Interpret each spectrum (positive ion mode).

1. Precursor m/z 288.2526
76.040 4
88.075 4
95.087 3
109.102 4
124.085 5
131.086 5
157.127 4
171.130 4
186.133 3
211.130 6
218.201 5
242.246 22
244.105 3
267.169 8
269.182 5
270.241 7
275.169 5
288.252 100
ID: Ion C16H34NO3+, likely [M+H]+ of C16H33NO3; structure open. Observed at 4.7 min.

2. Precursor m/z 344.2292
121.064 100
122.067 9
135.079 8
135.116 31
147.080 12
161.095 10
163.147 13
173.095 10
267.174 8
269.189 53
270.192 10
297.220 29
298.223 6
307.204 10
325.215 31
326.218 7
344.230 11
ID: Low-mass fragments fit 163.147 C12H19+, 135.116 C10H15+. Observed at 4.9 min.

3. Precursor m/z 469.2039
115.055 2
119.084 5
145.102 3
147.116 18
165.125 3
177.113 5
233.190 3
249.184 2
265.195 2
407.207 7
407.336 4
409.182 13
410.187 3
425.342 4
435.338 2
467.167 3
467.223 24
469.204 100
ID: Tentative composition C21H34NaO10+. A better scan would help confirm this. Observed at 4.9 min.

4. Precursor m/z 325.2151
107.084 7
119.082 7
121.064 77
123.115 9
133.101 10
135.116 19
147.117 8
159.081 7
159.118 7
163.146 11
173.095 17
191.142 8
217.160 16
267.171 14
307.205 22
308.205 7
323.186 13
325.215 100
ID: Ion formula C22H29O2+; adduct and structure open. A better scan would help confirm this. Observed at 4.9 min.
Peaks: 107.084: C8H11+; 121.064: C8H9O+; 123.115: C9H15+; 135.116: C10H15+; 173.095: C12H13O+; 191.142: C13H19O+; 267.171: C19H23O+ (loss of C3H6O); 307.205: C22H27O+ (loss of H2O); 325.215: C22H29O2+ (precursor)
Ranked candidates for C22H28O2 [M+H]+: 0.16 C=CCC1CC2=CC(=O)C=CC2(C)C2CCC3(C)C(=O)CCC3C12; 0.07 C#CC1(O)CCC2C3CCc4cc(OC)ccc4C3CCC21CC; 0.06 CCC=C1CC2C(CCC3(C)C(=O)CCC23)C2(C)C=CC(=O)C=C12; 0.03 C#CCC1(O)CCC2C3CCc4cc(OC)ccc4C3CCC21C; 0.68 something else

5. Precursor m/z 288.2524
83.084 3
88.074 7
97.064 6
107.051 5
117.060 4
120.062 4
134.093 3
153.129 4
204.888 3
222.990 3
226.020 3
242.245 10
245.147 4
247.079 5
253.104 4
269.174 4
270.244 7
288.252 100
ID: Ion C16H34NO3+, likely [M+H]+ of C16H33NO3; structure open. Observed at 4.7 min.

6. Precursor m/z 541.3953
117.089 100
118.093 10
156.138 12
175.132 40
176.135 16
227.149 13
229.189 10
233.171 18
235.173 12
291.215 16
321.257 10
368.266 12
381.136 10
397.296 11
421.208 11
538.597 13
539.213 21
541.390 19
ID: Tentative composition C27H57O10+. Some main peaks are unassigned, so the spectrum may be mixed. Observed at 4.7 min.

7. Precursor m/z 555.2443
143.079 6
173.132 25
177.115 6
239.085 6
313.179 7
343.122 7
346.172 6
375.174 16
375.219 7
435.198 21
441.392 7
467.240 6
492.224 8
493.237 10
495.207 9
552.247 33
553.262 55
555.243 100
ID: Tentative composition C27H39O12+. A better scan would help confirm this. Observed at 5.0 min.

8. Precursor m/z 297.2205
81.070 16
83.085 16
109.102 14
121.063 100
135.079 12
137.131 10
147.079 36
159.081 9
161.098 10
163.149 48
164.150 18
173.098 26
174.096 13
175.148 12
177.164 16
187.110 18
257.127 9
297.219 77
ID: Ion formula C21H29O+; adduct and structure open. A better scan would help confirm this. Observed at 5.0 min.

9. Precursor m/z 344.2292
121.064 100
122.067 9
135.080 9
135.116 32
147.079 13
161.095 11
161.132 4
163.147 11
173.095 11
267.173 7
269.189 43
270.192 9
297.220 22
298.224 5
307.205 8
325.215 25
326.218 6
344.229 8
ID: Low-mass fragments fit 163.147 C12H19+, 135.116 C10H15+. Observed at 5.0 min.

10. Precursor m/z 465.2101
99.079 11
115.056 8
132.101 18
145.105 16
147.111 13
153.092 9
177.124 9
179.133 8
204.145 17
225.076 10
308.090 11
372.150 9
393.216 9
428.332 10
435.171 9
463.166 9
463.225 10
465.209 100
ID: Tentative composition C22H34NaO9+. A better scan would help confirm this. Observed at 4.7 min.

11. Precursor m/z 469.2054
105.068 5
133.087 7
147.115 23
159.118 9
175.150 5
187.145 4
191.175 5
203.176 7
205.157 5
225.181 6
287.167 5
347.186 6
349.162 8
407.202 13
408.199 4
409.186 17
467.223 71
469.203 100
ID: Tentative composition C21H34NaO10+. A better scan would help confirm this. Observed at 4.9 min.

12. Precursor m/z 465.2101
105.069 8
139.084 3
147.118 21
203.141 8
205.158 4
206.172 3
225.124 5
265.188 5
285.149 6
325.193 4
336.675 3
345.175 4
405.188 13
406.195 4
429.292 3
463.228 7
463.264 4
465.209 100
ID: Tentative composition C22H34NaO9+. A better scan would help confirm this. Observed at 4.8 min.

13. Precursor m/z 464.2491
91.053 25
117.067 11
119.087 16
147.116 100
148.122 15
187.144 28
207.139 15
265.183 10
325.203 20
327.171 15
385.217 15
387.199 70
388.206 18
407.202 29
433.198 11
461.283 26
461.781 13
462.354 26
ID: Tentative composition C21H38NO10+. A better scan would help confirm this. Observed at 4.9 min.

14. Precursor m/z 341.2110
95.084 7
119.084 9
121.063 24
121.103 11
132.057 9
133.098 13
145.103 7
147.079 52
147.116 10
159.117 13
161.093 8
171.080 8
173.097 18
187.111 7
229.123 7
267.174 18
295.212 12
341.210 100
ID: Ion C22H29O3+, likely [M+H]+ of C22H28O3; structure open. Observed at 4.9 min.
Peaks: 95.084: C7H11+; 119.084: C9H11+; 121.063: C8H9O+; 132.057: C9H8O+•; 147.079: C10H11O+; 147.116: C11H15+; 171.080: C12H11O+; 187.111: C13H15O+; 267.174: C19H23O+ (loss of C3H6O2); 341.210: C22H29O3+ (precursor)
Ranked candidates for C22H28O3 [M+H]+: 0.10 CC12C=CC(=O)C=C1CCC1C2CCC2(C)C(=CCC(=O)O)CCC12; 0.07 CC12C=CC(=O)C=C1CCC1C2CCC2(C)C1CCC21CC(=O)CO1; 0.83 something else

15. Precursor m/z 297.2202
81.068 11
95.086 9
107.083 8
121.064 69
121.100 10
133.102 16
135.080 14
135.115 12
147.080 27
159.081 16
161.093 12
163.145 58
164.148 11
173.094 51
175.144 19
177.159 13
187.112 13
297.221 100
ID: Low-mass fragments fit 135.080 C9H11O+, 121.100 C9H13+, 95.086 C7H11+. Observed at 5.0 min.

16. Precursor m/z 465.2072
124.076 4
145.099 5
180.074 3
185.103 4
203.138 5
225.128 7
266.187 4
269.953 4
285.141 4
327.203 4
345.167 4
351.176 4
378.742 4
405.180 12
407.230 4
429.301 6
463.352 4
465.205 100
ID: Tentative composition C22H34NaO9+. A better scan would help confirm this. Observed at 4.8 min.

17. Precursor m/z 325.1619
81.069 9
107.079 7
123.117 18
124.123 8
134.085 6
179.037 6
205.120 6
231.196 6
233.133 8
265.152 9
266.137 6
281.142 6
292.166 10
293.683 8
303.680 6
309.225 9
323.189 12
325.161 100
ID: Tentative composition C15H26NaO6+. A better scan would help confirm this. Observed at 4.9 min.

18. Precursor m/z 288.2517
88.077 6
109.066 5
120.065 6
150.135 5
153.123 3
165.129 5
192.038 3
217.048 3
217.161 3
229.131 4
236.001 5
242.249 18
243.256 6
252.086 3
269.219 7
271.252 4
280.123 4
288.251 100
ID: Ion C16H34NO3+, likely [M+H]+ of C16H33NO3; structure open. Observed at 4.7 min.

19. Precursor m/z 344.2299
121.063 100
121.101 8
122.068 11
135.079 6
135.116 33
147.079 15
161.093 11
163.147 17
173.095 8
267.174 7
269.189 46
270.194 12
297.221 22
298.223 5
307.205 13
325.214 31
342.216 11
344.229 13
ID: Tentative formulas, best first: C20H30N3O2+ (76% of fragment height). If right, neutral C20H29N3O2, [M+H]+. Under C20H30N3O2+: peaks explained: 269.189 C19H25O+, 267.174 C19H23O+, 173.095 C12H13O+, 163.147 C12H19+, 147.079 C10H11O+, 135.116 C10H15+, 135.079 C9H11O+, 121.101 C9H13+, 121.063 C8H9O+. Observed at 4.9 min.

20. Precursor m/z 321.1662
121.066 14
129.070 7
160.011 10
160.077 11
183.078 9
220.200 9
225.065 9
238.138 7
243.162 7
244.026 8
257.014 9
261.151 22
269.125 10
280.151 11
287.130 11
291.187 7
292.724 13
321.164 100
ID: Tentative composition C16H26NaO5+. A better scan would help confirm this. Observed at 4.7 min.

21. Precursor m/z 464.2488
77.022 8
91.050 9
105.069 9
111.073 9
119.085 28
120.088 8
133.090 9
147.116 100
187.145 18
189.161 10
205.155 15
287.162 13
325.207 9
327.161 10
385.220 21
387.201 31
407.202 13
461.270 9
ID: Tentative composition C21H38NO10+. A better scan would help confirm this. Observed at 4.9 min.
Peaks: 77.022: C2H5O3+; 105.069: C8H9+; 119.085: C9H11+; 147.116: C11H15+; 287.162: C18H23O3+; 327.161: C13H27O9+; 385.220: C20H33O7+ (loss of CH5NO3); 387.201: C19H31O8+ (loss of C2H7NO2)

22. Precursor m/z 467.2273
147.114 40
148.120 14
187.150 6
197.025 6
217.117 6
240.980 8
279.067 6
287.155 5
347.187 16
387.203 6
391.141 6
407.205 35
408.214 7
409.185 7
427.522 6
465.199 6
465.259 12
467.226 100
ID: Mass differences fit C2H4O2 to 407.205. Observed at 4.9 min.

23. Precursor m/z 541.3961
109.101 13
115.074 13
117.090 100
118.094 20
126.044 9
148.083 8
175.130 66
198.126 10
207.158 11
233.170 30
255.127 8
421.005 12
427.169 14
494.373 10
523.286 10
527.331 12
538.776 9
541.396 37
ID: Likely PPG (9), CC(O)COC(C)COC(C)COC(C)COC(C)COC(C)COC(C)COC(C)COC(C)CO (C27H56O10, [M+H]+). Observed at 4.7 min.
Peaks: 109.101: C8H13+; 115.074: C6H11O2+; 117.090: C6H13O2+; 175.130: C9H19O3+; 207.158: C10H23O4+; 541.396: C27H57O10+ (precursor)
Ranked candidates for C27H56O10 [M+H]+: 0.83 PPG (9), CC(O)COC(C)COC(C)COC(C)COC(C)COC(C)COC(C)COC(C)COC(C)CO; 0.17 something else

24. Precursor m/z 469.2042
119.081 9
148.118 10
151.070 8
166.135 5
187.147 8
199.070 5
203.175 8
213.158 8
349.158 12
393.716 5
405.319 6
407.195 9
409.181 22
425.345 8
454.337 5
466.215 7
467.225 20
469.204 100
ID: Tentative composition C21H34NaO10+. A better scan would help confirm this. Observed at 4.8 min.

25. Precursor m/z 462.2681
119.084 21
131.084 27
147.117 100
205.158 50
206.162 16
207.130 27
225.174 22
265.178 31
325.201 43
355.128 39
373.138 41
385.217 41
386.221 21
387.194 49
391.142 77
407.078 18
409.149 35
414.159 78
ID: Ion formula C22H40NO9+; adduct and structure open. A better scan would help confirm this. Some main peaks are unassigned, so the spectrum may be mixed. Observed at 4.9 min.

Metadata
Organism: Homo sapiens
Instrument: maXis
Study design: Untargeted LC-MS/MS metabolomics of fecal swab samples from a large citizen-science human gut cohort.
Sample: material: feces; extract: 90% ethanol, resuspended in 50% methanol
Data set: AmericanGut3K dataset
MassIVE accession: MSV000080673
